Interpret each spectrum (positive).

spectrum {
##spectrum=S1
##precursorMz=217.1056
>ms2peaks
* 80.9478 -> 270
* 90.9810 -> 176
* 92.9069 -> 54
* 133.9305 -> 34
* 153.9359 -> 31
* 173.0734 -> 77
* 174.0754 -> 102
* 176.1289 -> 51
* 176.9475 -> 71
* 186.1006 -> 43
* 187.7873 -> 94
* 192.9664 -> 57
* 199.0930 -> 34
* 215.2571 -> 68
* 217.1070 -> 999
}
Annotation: Likely inorganic or metal-containing ion. A better scan would help confirm this. tR 689 s.

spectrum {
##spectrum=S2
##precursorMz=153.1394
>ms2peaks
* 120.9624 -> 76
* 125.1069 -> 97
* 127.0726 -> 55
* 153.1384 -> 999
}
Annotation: Tentative composition C9H17N2+. A better scan would help confirm this. tR 675 s.

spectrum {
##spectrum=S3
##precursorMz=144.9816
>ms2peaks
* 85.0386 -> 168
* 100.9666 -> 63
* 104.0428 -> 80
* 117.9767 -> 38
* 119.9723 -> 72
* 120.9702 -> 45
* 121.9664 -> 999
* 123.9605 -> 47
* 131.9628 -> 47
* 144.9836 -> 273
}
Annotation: Likely inorganic or metal-containing ion. A better scan would help confirm this. tR 630 s.

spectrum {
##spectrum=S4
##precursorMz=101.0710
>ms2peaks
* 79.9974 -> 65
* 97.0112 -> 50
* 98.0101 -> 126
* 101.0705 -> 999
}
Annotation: Tentative composition C4H9N2O+. tR 572 s.

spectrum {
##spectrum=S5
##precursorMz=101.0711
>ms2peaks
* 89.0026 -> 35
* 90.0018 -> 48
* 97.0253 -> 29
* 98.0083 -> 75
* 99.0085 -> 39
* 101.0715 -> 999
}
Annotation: Composition C4H9N2O+; not identified further. A better scan would help confirm this. tR 583 s.

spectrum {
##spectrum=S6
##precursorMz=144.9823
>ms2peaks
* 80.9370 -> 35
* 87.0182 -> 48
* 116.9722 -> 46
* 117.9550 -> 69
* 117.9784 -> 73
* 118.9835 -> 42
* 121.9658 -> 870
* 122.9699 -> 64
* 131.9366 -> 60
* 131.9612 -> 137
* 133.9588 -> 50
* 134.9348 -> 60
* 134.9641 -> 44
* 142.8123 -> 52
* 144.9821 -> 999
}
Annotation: Likely inorganic or metal-containing ion. tR 699 s.

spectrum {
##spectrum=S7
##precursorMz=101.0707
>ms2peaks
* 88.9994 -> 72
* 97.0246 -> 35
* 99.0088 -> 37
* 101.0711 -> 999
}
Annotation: Tentative composition C4H9N2O+. A better scan would help confirm this. tR 604 s.

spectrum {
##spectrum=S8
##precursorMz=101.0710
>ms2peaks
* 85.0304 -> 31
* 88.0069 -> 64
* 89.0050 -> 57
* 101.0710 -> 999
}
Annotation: Ion C4H9N2O+, likely [M+H]+ of C4H8N2O; structure open. tR 567 s.

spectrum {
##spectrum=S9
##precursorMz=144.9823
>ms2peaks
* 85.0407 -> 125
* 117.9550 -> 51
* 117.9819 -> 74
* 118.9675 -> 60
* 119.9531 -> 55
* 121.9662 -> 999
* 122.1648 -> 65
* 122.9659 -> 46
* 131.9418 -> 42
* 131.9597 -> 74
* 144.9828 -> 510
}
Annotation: Likely inorganic or metal-containing ion. tR 696 s.

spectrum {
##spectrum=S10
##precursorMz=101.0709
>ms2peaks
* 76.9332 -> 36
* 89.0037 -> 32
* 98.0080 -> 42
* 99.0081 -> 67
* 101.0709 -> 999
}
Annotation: Tentative composition C4H9N2O+. A better scan would help confirm this. tR 601 s.

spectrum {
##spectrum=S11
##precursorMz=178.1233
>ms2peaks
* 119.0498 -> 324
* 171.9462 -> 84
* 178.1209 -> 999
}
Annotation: Tentative composition C11H16NO+. A better scan would help confirm this. tR 575 s.

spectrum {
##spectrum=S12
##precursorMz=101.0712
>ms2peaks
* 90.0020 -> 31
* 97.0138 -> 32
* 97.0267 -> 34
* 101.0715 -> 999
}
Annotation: Tentative composition C4H9N2O+. tR 588 s.

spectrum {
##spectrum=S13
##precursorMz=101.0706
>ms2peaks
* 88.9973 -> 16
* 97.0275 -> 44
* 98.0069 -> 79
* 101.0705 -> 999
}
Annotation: Composition C4H9N2O+; not identified further. A better scan would help confirm this. tR 593 s.

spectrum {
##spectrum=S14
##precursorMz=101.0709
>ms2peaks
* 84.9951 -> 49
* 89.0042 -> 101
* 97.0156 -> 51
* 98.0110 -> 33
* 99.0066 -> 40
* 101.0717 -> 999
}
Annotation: Tentative composition C4H9N2O+. tR 610 s.

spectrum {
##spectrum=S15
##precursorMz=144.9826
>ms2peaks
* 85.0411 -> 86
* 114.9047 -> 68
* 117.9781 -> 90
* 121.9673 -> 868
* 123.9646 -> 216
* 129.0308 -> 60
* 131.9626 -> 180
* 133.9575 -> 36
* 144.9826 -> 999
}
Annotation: Likely inorganic or metal-containing ion. tR 663 s.

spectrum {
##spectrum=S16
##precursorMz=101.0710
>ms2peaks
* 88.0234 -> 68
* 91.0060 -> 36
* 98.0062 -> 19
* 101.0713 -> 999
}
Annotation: Ion C4H9N2O+, likely [M+H]+ of C4H8N2O; structure open. tR 597 s.

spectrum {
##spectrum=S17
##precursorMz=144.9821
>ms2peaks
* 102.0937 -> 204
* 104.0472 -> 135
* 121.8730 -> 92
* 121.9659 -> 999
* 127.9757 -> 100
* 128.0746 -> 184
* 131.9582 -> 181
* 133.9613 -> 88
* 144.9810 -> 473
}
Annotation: Likely inorganic or metal-containing ion. A better scan would help confirm this. tR 632 s.

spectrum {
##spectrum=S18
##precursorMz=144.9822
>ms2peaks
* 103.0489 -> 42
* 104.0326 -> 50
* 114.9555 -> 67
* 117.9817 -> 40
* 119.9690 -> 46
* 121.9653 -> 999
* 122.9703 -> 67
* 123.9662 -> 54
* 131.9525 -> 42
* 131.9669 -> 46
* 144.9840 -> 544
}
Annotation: Likely inorganic or metal-containing ion. tR 666 s.

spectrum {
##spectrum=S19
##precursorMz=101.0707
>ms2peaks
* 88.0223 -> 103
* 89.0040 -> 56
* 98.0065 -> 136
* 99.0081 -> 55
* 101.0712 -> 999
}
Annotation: Composition C4H9N2O+; not identified further. A better scan would help confirm this. tR 592 s.

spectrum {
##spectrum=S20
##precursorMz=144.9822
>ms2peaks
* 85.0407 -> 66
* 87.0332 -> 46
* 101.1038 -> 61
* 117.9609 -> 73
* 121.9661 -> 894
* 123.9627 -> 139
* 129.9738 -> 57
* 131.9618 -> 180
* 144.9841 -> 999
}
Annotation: Likely inorganic or metal-containing ion. tR 698 s.

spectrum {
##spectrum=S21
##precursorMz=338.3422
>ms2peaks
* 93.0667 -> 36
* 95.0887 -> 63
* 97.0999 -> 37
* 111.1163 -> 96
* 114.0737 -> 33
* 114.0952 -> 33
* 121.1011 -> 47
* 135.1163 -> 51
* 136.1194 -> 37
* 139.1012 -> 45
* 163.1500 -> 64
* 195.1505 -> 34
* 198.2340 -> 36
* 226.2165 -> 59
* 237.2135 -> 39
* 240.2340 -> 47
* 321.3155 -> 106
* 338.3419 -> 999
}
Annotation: Tentatively the lipid FA 22:1 amide (C22H43NO, [M+H]+). tR 566 s.

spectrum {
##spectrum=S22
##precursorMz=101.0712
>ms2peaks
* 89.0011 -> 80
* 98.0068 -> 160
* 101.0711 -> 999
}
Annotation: Composition C4H9N2O+; not identified further. A better scan would help confirm this. tR 586 s.

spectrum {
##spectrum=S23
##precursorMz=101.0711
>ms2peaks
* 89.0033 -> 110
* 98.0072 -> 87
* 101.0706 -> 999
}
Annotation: Composition C4H9N2O+; not identified further. A better scan would help confirm this. tR 584 s.

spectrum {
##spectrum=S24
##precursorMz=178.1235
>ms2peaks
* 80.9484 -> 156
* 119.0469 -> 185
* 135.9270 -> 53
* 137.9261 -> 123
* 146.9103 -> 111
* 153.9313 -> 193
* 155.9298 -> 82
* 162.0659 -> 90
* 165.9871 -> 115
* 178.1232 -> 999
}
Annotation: Tentative composition C11H16NO+. A better scan would help confirm this. tR 707 s.

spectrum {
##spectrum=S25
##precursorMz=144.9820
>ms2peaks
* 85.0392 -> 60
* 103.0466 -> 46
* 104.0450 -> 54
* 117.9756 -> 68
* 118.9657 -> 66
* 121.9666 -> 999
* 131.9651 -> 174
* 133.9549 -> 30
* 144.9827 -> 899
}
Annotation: Likely inorganic or metal-containing ion. tR 664 s.

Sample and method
Sample origin: Mus musculus
Instrument: Bruker impact HD (Q-TOF)
Time: embryonic day 15.5
Project: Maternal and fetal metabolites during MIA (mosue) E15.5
